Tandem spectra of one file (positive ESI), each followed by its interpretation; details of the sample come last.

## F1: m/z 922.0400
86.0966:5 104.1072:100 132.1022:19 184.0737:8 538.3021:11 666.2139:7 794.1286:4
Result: Low-mass fragments fit 132.1022 C6H14NO2+, 104.1072 C5H14NO+, 86.0966 C5H12N+. Often a marker: 104.1072 (choline); isomers are possible. Eluted at 562 s.

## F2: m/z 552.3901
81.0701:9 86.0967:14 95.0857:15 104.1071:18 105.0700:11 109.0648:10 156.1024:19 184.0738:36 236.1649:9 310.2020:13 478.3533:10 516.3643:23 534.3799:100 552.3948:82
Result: Low-mass fragments fit 156.1024 C8H14NO2+, 109.0648 C7H9O+, 105.0700 C8H9+, 104.1071 C5H14NO+, 95.0857 C7H11+, 86.0967 C5H12N+, 81.0701 C6H9+. Often a marker: 104.1071 (choline); isomers are possible. Eluted at 565 s.

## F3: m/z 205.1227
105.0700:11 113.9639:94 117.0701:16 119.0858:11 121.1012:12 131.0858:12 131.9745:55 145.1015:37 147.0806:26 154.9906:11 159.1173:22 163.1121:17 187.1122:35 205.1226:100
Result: Low-mass fragments fit 163.1121 C11H15O+, 159.1173 C12H15+, 145.1015 C11H13+, 131.0858 C10H11+, 121.1012 C9H13+, 119.0858 C9H11+, 117.0701 C9H9+, 105.0700 C8H9+. Eluted at 576 s.

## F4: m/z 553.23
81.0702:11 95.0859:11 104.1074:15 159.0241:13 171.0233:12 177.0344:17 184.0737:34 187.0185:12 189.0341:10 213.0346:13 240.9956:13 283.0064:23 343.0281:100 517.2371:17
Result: Low-mass fragments fit 104.1074 C5H14NO+, 95.0859 C7H11+, 81.0702 C6H9+. Often a marker: 104.1074 (choline); isomers are possible. Eluted at 585 s.

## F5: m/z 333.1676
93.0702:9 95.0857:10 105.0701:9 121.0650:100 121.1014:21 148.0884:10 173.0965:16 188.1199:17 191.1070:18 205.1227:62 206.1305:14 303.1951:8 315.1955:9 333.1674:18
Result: Low-mass fragments fit 121.1014 C9H13+, 121.0650 C8H9O+, 105.0701 C8H9+, 95.0857 C7H11+, 93.0702 C7H9+. Eluted at 593 s.

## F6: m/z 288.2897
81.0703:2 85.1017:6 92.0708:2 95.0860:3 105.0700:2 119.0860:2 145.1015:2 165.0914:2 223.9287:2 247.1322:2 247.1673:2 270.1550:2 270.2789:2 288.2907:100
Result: Low-mass fragments fit 92.0708 C3H10NO2+, 85.1017 C6H13+, 81.0703 C6H9+. Eluted at 600 s.

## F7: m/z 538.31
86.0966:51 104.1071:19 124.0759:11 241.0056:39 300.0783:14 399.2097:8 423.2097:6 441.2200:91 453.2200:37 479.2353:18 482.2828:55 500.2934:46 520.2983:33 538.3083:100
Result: Low-mass fragments fit 124.0759 C7H10NO+, 104.1071 C5H14NO+, 86.0966 C5H12N+. Often a marker: 104.1071 (choline); isomers are possible. Eluted at 614 s.

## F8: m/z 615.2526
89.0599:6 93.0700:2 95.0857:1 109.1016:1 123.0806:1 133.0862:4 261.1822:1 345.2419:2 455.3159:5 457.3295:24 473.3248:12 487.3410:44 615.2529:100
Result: Low-mass fragments fit 133.0862 C6H13O3+, 89.0599 C4H9O2+. Eluted at 662 s.

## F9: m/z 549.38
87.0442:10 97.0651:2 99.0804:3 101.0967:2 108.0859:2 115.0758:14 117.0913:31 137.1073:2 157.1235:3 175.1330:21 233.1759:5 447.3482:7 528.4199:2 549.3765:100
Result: Low-mass fragments fit 137.1073 C8H13N2+, 117.0913 C6H13O2+, 115.0758 C6H11O2+, 101.0967 C6H13O+, 99.0804 C6H11O+, 97.0651 C6H9O+, 87.0442 C4H7O2+. Eluted at 665 s.

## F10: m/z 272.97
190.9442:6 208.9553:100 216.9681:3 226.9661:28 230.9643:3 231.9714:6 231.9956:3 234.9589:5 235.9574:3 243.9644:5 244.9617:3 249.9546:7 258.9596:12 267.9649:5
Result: Likely inorganic or metal-containing ion. Eluted at 787 s.

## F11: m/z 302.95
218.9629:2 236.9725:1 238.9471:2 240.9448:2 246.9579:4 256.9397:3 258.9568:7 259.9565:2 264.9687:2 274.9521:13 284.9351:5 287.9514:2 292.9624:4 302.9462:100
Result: Likely inorganic or metal-containing ion. Eluted at 804 s.

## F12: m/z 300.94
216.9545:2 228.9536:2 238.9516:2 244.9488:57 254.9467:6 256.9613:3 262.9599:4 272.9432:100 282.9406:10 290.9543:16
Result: Likely inorganic or metal-containing ion. Eluted at 853 s.

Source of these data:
Study organism: Pseudonitzschia
Instrument: Q-Exactive
Setting: coastal seawater site
Extract: unfiltered
Material: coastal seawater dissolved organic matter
Data set: Pseudonitzschia Metabolomes
MassIVE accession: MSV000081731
